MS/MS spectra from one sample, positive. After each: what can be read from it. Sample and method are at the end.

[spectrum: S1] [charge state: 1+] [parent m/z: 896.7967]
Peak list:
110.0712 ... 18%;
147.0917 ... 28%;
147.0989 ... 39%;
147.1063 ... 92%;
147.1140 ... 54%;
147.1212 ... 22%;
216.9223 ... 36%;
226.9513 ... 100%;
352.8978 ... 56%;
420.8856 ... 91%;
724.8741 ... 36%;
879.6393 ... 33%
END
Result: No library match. Formula: undetermined. Low-mass fragments fit 147.0917 C9H11N2+, 110.0712 C5H8N3+. Commonly read as 110.0712 (histidine immonium), though other structures fit. Retention time: 19.3 min.

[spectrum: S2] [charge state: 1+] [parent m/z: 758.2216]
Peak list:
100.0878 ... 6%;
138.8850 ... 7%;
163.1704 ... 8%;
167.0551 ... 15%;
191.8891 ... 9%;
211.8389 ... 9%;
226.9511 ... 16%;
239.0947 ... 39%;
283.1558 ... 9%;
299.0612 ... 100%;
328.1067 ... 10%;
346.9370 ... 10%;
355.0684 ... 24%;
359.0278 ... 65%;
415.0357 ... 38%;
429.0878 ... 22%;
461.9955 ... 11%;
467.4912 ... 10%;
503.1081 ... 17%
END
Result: Likely siloxane background ion. Confidence 0.95. Retention time: 19.4 min.

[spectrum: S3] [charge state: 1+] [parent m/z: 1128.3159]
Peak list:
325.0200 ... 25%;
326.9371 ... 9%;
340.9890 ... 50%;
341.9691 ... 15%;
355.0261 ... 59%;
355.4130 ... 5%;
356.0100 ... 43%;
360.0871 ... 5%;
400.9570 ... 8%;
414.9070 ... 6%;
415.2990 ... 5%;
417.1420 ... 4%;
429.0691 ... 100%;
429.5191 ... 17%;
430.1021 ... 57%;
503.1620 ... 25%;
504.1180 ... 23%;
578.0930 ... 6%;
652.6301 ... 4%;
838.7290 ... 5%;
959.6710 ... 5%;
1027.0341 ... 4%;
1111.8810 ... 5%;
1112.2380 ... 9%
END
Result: Likely siloxane background ion. A better scan would help confirm this. Confidence 0.93. Retention time: 19.3 min.

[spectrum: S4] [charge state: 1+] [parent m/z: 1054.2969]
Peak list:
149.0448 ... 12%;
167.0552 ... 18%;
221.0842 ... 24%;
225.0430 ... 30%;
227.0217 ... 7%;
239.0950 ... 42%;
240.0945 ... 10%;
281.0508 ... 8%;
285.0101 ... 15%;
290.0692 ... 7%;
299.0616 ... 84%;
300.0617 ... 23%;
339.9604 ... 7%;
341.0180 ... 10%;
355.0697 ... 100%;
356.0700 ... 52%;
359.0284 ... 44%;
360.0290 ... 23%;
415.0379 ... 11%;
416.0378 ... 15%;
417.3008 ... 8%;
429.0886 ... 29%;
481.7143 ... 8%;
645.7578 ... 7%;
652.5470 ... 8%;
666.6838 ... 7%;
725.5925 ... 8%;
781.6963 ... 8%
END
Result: Likely siloxane background ion. Confidence 0.95. Retention time: 19.3 min.

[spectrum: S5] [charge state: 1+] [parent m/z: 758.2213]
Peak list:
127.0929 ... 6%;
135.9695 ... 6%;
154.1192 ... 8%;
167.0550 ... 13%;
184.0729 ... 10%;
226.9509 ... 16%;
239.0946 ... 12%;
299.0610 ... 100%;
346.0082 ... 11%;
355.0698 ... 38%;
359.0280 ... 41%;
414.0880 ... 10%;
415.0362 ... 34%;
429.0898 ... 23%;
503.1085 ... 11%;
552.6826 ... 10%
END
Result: Likely siloxane background ion. Confidence 0.95. Retention time: 19.1 min.

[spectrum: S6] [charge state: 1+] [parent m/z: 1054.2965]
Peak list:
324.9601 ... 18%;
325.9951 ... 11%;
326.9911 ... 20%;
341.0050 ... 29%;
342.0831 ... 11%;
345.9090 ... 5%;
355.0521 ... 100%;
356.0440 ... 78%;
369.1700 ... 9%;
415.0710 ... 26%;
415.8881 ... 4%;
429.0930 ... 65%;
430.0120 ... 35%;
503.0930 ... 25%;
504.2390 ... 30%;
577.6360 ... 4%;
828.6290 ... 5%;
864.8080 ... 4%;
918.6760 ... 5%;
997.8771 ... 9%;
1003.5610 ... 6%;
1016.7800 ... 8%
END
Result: Likely siloxane background ion. A better scan would help confirm this. Confidence 0.93. Retention time: 19.6 min.

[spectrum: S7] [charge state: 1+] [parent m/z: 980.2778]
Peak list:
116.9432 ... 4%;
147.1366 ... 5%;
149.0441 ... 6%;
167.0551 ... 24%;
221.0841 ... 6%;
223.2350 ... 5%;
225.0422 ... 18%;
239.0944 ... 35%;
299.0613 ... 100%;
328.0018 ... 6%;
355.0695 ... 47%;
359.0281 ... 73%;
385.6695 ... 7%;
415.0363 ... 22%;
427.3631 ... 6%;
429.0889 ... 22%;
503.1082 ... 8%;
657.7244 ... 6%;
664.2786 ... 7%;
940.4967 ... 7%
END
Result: Likely siloxane background ion. Confidence 0.95. Retention time: 19.7 min.

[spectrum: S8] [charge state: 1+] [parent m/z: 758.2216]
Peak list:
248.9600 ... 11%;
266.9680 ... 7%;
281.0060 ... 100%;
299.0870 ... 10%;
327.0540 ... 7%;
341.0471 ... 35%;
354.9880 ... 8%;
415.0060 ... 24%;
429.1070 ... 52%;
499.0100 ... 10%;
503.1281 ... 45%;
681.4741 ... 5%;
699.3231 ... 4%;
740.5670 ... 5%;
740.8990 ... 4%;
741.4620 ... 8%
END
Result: Likely siloxane background ion. A better scan would help confirm this. Confidence 0.93. Retention time: 19.3 min.

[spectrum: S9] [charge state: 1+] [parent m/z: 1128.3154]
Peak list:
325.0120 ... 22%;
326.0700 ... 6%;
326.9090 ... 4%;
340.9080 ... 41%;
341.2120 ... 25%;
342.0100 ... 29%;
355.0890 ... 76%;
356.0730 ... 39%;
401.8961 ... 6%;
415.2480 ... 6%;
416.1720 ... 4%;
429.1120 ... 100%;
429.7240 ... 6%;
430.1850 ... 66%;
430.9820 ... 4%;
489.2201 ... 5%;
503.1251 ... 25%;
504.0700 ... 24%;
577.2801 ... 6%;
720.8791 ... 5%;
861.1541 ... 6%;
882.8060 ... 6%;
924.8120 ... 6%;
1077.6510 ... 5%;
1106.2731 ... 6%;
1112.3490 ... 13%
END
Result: Likely siloxane background ion. A better scan would help confirm this. Confidence 0.93. Retention time: 19.6 min.

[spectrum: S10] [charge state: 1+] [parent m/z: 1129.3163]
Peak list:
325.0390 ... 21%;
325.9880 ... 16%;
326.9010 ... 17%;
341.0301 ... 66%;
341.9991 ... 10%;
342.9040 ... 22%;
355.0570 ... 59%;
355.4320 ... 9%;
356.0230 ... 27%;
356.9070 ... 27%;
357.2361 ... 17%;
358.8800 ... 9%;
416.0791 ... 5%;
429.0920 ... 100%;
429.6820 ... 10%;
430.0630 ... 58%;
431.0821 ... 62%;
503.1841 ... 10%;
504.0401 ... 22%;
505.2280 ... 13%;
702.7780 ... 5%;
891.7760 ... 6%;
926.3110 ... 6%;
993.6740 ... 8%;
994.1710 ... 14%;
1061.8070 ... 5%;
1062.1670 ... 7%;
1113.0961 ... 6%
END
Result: Likely siloxane background ion. A better scan would help confirm this. Confidence 0.93. Retention time: 19.6 min.

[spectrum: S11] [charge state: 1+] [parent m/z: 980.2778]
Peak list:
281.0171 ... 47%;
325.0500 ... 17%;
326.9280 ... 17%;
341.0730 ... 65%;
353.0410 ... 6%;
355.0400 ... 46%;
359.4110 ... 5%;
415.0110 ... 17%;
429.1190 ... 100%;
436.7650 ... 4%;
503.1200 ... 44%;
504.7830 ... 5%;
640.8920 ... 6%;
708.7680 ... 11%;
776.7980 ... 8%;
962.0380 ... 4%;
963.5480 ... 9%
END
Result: Likely siloxane background ion. A better scan would help confirm this. Confidence 0.93. Retention time: 19.7 min.

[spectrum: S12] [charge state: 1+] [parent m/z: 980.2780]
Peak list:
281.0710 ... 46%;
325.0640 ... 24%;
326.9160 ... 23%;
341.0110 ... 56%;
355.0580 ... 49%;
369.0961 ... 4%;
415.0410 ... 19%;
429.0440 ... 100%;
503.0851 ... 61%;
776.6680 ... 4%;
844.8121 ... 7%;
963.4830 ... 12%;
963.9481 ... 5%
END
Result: Likely siloxane background ion. A better scan would help confirm this. Confidence 0.93. Retention time: 19.3 min.

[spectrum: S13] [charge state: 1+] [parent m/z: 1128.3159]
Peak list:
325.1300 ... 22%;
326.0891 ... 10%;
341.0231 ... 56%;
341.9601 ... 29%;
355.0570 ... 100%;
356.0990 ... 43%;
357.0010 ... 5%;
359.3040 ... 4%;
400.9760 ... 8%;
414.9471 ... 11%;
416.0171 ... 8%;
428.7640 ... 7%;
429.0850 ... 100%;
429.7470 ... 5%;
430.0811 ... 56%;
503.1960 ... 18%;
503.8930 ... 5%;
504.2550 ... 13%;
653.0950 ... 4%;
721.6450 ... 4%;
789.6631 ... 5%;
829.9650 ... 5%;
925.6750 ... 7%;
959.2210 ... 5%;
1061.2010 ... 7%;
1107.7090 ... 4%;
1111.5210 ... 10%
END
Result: Likely siloxane background ion. A better scan would help confirm this. Confidence 0.93. Retention time: 19.4 min.

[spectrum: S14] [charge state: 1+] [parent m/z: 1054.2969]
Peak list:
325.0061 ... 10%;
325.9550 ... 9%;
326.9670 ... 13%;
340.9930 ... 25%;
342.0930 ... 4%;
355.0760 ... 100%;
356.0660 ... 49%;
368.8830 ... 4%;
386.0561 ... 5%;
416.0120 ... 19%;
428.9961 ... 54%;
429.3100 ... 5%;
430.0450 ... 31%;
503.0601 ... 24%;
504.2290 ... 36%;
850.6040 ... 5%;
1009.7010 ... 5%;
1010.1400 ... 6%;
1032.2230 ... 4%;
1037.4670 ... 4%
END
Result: Likely siloxane background ion. A better scan would help confirm this. Confidence 0.93. Retention time: 19.3 min.

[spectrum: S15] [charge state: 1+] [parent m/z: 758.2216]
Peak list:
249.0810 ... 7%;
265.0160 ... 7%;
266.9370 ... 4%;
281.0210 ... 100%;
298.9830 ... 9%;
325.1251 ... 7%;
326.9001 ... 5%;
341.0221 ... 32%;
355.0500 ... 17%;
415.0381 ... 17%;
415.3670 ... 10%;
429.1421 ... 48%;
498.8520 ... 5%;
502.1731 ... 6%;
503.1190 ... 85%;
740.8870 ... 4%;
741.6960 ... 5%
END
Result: Likely siloxane background ion. A better scan would help confirm this. Confidence 0.93. Retention time: 19.4 min.

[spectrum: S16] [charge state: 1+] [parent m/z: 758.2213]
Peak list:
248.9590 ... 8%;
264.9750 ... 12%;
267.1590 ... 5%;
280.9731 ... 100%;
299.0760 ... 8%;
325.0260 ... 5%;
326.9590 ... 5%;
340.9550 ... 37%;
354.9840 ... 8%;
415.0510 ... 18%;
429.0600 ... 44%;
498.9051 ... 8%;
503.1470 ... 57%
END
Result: Likely siloxane background ion. A better scan would help confirm this. Confidence 0.93. Retention time: 19.1 min.

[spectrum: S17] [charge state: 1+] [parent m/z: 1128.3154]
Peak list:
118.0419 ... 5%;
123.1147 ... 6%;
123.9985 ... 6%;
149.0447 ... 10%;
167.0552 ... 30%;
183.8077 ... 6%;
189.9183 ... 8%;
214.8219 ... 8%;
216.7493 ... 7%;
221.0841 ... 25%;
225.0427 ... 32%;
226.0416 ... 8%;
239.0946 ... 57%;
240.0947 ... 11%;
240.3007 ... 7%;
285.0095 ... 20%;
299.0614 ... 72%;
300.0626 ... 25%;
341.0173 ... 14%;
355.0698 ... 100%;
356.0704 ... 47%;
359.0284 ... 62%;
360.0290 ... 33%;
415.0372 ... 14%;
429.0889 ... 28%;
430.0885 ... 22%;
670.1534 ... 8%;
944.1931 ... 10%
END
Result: Likely siloxane background ion. Confidence 0.95. Retention time: 19.7 min.

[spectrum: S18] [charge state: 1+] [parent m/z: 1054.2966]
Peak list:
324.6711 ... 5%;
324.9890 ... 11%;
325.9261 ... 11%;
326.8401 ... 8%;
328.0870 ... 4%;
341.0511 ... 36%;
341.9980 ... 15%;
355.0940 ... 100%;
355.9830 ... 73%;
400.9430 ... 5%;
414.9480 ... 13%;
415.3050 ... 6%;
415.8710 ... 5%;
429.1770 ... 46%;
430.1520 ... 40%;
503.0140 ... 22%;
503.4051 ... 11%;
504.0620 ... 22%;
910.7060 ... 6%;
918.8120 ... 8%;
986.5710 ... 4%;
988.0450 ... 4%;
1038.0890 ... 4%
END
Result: Likely siloxane background ion. A better scan would help confirm this. Confidence 0.93. Retention time: 19.4 min.

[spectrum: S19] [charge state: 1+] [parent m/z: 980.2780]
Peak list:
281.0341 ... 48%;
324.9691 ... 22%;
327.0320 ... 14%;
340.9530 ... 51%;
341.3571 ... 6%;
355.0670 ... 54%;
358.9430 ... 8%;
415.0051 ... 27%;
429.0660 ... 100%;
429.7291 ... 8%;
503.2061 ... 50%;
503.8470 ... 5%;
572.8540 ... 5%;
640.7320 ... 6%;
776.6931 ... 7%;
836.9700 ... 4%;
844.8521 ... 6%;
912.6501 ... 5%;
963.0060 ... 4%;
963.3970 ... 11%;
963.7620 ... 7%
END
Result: Likely siloxane background ion. A better scan would help confirm this. Confidence 0.93. Retention time: 19.5 min.

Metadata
Source: Komagataella phaffii
Mass spectrometer: Orbitrap ID-X
Preparation in this study: Reverse phase Acquity HSS T3 column (2.1x150 mm, 1.8 um), ACN/water and IPA/ACN with ammonium formate and formic acid, 23 min gradient; Orbitrap ID-X, positive mode, MSn with ion trap MS3.
Material: yeast cells
Method: reverse phase, positive mode, MSn (MS3) on Orbitrap ID-X
Data set: Komagataella phaffii lipids RP IDX
